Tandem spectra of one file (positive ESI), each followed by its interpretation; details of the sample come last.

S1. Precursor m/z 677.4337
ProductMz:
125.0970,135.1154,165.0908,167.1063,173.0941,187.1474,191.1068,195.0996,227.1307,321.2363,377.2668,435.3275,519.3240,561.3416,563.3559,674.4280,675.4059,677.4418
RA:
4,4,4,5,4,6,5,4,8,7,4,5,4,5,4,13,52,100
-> Fragments with one fitting formula: 125.0970 C8H13O+. No formula scored well. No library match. Elutes at 8.2 min.

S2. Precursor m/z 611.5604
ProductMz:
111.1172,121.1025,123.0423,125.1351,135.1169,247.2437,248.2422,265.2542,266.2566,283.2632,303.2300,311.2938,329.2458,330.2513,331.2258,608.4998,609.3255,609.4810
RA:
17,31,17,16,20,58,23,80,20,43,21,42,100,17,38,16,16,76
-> Best ion formula, uncertain: C38H75O5+. Elutes at 12.3 min.

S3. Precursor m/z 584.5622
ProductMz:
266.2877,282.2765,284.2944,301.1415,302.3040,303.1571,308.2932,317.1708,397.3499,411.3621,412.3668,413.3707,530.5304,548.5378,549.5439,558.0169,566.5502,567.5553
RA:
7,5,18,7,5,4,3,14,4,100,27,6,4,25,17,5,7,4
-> Best ion formula, uncertain: C36H74NO4+. Much of the strong signal is not assigned to this ion. Elutes at 10.5 min.

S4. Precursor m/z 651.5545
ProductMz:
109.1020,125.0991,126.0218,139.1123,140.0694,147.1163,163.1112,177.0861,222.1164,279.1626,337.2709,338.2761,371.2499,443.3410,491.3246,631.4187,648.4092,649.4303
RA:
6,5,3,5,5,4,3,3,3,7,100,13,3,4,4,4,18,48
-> Best ion formula, uncertain: C38H76NaO6+. Elutes at 8.8 min.
Fragment ions: 109.1020 C8H13+; 139.1123 C9H15O+; 337.2709 C19H38NaO3+

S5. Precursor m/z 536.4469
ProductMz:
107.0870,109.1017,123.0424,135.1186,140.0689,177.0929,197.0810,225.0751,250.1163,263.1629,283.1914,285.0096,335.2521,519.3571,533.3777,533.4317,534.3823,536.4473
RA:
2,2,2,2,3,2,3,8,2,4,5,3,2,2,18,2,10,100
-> Fragments with one fitting formula: 109.1017 C8H13+. No formula scored well. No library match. Elutes at 9.1 min.

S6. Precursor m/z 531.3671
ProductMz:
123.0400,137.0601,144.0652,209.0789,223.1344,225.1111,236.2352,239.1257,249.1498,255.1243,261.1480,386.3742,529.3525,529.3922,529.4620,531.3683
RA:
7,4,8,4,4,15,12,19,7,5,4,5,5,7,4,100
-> Best ion formula, uncertain: C30H52NaO6+. Elutes at 10.5 min.
Fragment ions: 137.0601 C8H9O2+; 209.0789 C9H14NaO4+; 225.1111 C10H18NaO4+; 239.1257 C11H20NaO4+; 249.1498 C15H21O3+; 255.1243 C13H19O5+; 261.1480 C16H21O3+; 531.3683 C30H52NaO6+ (precursor)

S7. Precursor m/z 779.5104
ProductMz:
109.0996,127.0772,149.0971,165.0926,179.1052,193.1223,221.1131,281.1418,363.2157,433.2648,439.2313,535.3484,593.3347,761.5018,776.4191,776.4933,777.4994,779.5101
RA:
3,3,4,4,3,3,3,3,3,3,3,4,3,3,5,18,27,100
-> Fragments with one fitting formula: 149.0971 C10H13O+. No formula scored well. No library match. Elutes at 8.5 min.

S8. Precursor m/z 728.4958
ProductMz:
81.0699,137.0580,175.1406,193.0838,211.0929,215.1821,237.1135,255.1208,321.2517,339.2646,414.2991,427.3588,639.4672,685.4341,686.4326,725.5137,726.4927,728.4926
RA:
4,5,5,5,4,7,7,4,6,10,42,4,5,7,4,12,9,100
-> Fragments with one fitting formula: 81.0699 C6H9+. No formula scored well. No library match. Elutes at 9.8 min.

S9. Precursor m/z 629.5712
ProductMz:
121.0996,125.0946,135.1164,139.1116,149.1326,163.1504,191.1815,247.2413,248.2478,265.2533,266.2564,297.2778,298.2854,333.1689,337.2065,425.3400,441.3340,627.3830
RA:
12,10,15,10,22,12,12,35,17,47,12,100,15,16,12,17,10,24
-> Fragments with one fitting formula: 149.1326 C11H17+, 135.1164 C10H15+. No formula scored well. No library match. Elutes at 8.8 min.

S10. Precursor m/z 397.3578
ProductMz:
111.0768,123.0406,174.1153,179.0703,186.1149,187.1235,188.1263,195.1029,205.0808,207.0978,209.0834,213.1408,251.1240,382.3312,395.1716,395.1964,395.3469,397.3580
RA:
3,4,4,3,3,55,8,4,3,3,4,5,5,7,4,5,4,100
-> Ranked ion formulas (unconfirmed): C27H45N2+ (score 0.21, explains 28%). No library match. Elutes at 11.6 min.

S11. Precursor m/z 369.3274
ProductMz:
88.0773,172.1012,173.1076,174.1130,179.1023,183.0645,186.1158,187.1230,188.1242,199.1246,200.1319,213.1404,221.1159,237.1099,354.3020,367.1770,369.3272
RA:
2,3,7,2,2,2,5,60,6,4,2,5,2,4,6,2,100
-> Fragments with one fitting formula: 173.1076 C11H13N2+. Ranked ion formulas (unconfirmed): C25H41N2+ (score 0.25, explains 41%). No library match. Elutes at 11.0 min.

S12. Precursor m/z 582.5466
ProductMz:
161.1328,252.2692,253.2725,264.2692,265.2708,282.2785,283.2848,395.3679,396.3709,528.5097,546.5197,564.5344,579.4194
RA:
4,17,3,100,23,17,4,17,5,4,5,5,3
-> A weak lead: Cer 36:1;O3, C36H71NO4, [M+H]+. Elutes at 10.3 min.
Fragment ions: 252.2692 C17H34N+; 264.2692 C18H34N+; 282.2785 C18H36NO+; 564.5344 C36H70NO3+ (H2O lost)

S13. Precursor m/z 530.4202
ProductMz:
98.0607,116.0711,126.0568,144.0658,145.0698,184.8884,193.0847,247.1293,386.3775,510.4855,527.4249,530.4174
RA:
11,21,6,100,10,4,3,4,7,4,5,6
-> Ranked ion formulas (unconfirmed): C33H56NO4+ (score 0.61, explains 42%). Under C33H56NO4+: main product ions: 386.3775 C27H48N+, 144.0658 C6H10NO3+, 116.0711 C5H10NO2+, 98.0607 C5H8NO+. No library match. Elutes at 10.3 min.

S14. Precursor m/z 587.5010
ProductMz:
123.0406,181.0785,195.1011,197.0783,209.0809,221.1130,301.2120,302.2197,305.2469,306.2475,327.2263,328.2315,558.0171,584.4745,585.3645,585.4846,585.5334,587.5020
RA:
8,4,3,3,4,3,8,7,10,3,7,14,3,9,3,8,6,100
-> Best ion formula, uncertain: C36H68NaO4+. Elutes at 12.6 min.

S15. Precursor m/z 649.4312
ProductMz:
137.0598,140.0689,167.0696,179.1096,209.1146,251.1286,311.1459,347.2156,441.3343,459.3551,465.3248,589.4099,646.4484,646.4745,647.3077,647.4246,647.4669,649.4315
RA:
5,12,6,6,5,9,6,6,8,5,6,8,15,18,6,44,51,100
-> Precursor loses C2H4O2 to 589.4099. No formula scored well. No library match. Elutes at 9.5 min.

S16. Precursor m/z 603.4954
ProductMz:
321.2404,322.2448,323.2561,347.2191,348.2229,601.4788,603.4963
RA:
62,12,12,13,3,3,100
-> Likely formula C36H68O5 ([M+Na]+, ion C36H68NaO5+). Elutes at 11.0 min.
Fragment ions: 321.2404 C18H34NaO3+; 323.2561 C18H36NaO3+; 347.2191 C19H32NaO4+; 603.4963 C36H68NaO5+ (precursor)
Chance of each structure for C36H68O5 [M+Na]+: 12-[(Z,12R)-12-hydroxyoctadec-9-enoyl]oxyoctadecanoic acid, CCCCCCC(O)CC=CCCCCCCCC(=O)OC(CCCCCC)CCCCCCCCCCC(=O)O 0.25; [(Z,12R)-12-hydroxyoctadec-9-enoyl] 12-hydroxyoctadecanoate, CCCCCCC(O)CC=CCCCCCCCC(=O)OC(=O)CCCCCCCCCCC(O)CCCCCC 0.07; none of these 0.68

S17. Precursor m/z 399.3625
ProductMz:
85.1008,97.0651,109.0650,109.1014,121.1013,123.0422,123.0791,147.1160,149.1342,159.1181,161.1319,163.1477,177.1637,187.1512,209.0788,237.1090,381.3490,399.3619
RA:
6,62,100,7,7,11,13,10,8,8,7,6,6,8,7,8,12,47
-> Best ion formula, uncertain: C28H47O+. The call may need more than this one scan. Elutes at 11.1 min.
Fragment ions: 85.1008 C6H13+; 97.0651 C6H9O+; 109.0650 C7H9O+; 109.1014 C8H13+; 121.1013 C9H13+; 159.1181 C12H15+; 161.1319 C12H17+; 163.1477 C12H19+; 177.1637 C13H21+; 399.3619 C28H47O+ (precursor)
Chance of each structure for C28H46O [M+H]+: campest-4-en-3-one, CC(C)C(C)CCC(C)C1CCC2C3CCC4=CC(=O)CCC4(C)C3CCC12C 0.26; CCC(C)CCCC(C)C1CCC2C3CCC4=CC(=O)CCC4(C)C3CCC12C 0.05; none of these 0.69

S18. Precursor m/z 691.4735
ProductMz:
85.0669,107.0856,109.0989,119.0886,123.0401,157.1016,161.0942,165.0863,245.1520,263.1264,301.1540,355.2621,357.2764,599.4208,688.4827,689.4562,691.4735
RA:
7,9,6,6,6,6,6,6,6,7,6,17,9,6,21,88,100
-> Fragments with one fitting formula: 157.1016 C12H13+, 107.0856 C8H11+. No formula scored well. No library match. Elutes at 9.5 min.

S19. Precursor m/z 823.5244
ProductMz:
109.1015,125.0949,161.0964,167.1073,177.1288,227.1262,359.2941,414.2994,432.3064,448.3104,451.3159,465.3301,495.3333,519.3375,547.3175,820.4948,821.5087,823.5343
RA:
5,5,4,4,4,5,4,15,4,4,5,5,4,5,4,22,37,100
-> Fragments with one fitting formula: 109.1015 C8H13+. No formula scored well. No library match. Elutes at 8.5 min.

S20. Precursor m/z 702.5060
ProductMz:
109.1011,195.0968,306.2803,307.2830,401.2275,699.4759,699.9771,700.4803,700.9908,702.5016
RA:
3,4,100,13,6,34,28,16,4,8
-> Best ion formula, uncertain: C38H73NO8P+. Likely class: Glycerophospholipids. Elutes at 9.5 min.
Fragment ions: 306.2803 C20H36NO+; 702.5016 C38H73NO8P+ (precursor)
Chance of each structure for C38H72NO8P [M+H]+: CCCCCC=CCC=CCCCCCCCC(=O)NCCOP(=O)(O)OCC(COCCCCCCCCCCC(C)C)OC(C)=O 0.29; CCCCCC=CCC=CCCCCCCCC(=O)NCCOP(=O)(O)OCC(O)COC(=O)CCCCCCCCCCCCCC 0.20; none of these 0.51

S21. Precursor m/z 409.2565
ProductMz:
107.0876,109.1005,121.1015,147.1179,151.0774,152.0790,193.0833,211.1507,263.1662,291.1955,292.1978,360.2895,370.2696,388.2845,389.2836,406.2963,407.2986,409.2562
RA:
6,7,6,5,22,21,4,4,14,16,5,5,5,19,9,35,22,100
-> Fragments with one fitting formula: 147.1179 C11H15+, 121.1015 C9H13+. No formula scored well. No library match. Elutes at 8.2 min.

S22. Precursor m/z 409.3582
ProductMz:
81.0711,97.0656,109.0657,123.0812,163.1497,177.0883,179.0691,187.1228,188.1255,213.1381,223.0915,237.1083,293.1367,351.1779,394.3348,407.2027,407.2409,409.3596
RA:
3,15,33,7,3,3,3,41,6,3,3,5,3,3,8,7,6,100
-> Fragments with one fitting formula: 123.0812 C8H11O+, 109.0657 C7H9O+, 97.0656 C6H9O+. No formula scored well. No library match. Elutes at 11.4 min.

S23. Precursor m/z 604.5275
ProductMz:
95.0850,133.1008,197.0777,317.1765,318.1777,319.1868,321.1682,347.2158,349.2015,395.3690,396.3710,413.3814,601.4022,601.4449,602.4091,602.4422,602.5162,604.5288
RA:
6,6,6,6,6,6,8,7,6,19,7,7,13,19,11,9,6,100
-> Ion formula C36H71NNaO4+; adduct and structure open. This ion alone may not settle the call. Elutes at 10.3 min.

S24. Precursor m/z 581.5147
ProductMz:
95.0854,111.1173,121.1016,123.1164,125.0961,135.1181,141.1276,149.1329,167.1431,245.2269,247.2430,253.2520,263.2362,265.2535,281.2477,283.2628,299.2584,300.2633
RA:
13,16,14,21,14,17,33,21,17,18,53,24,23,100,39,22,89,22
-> Likely formula C36H68O5 ([M+H]+, ion C36H69O5+). This ion alone may not settle the call. Elutes at 11.0 min.
Fragment ions: 95.0854 C7H11+; 111.1173 C8H15+; 121.1016 C9H13+; 123.1164 C9H15+; 125.0961 C8H13O+; 135.1181 C10H15+; 141.1276 C9H17O+; 149.1329 C11H17+; 167.1431 C11H19O+; 245.2269 C18H29+; 247.2430 C18H31+; 253.2520 C17H33O+; 263.2362 C18H31O+; 265.2535 C18H33O+; 281.2477 C18H33O2+; 283.2628 C18H35O2+; 299.2584 C18H35O3+

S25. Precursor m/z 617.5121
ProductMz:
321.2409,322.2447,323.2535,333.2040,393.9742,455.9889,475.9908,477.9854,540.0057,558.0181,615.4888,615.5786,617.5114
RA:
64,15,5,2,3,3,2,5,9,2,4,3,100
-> Likely formula C37H70O5 ([M+Na]+, ion C37H70NaO5+). Elutes at 11.9 min.
Fragment ions: 321.2409 C18H34NaO3+; 617.5114 C37H70NaO5+ (precursor)

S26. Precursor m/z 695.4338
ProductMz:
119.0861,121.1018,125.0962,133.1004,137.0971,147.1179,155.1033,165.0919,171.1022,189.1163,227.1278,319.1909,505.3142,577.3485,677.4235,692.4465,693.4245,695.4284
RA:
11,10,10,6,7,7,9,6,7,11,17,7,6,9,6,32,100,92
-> Fragments with one fitting formula: 171.1022 C9H15O3+, 165.0919 C10H13O2+, 147.1179 C11H15+, 137.0971 C9H13O+, 125.0962 C8H13O+, 121.1018 C9H13+, 119.0861 C9H11+. No formula scored well. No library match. Elutes at 8.2 min.

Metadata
Sample origin: Homo sapiens
Instrument: maXis
Preparation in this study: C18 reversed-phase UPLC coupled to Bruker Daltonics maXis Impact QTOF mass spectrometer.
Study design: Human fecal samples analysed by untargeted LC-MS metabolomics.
Sample metadata: material: feces; method: C18 reversed-phase UPLC, Bruker maXis Impact QTOF
Data set: ONR - Human- QTOF
